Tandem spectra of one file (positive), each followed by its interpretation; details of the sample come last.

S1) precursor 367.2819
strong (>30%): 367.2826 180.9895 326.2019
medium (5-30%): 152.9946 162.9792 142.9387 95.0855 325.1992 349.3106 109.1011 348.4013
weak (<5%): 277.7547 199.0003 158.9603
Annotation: Low-mass fragments fit 109.1011 C8H13+, 95.0855 C7H11+. Retention 403 s.

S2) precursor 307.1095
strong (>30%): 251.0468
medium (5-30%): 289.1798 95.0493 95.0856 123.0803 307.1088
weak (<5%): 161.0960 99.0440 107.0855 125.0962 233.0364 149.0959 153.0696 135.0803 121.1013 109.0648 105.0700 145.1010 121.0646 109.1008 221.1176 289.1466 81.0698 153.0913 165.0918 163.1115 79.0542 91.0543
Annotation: Best ion formula, uncertain: C16H20O4P+. Retention 259 s.
Fragment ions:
  307.1088 C16H20O4P+ precursor
  251.0468 C12H12O4P+ (C4H8 lost)
  233.0364 C12H10O3P+ (C4H10O lost)
  161.0960 C11H13O+
  149.0959 C10H13O+
  125.0962 C8H13O+
  123.0803 C8H11O+
  107.0855 C8H11+
  95.0856 C7H11+
  95.0493 C6H7O+
Chance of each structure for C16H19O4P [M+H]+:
  butyl diphenyl phosphate, CCCCOP(=O)(Oc1ccccc1)Oc1ccccc1: 0.33
  butan-2-yl diphenyl phosphate, CCC(C)OP(=O)(Oc1ccccc1)Oc1ccccc1: 0.06
  other: 0.61

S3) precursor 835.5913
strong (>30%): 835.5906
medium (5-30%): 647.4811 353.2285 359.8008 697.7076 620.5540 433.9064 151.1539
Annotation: Best ion formula, uncertain: C46H84NaO11+. This ion alone may not settle the call. Retention 501 s.

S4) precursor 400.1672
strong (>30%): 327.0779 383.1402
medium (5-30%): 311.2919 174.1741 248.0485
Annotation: Best ion formula, uncertain: C22H27NO4P+. This ion alone may not settle the call. Retention 410 s.
Fragment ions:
  383.1402 C22H24O4P+ (NH3 lost)
  327.0779 C18H16O4P+ (C4H11N lost)

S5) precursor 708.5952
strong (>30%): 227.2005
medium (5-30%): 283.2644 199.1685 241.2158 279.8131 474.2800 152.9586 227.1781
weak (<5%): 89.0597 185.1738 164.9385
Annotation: Ranked ion formulas (unconfirmed): C46H78NO4+ (score 0.11, explains 52%). Retention 559 s.

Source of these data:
Species named by the depositors: Homo sapiens
Acquired on: Q Exactive
Extract: ethanol
Setting: house
Material: surface swab
Dataset: Homechem LCMS data
Tags: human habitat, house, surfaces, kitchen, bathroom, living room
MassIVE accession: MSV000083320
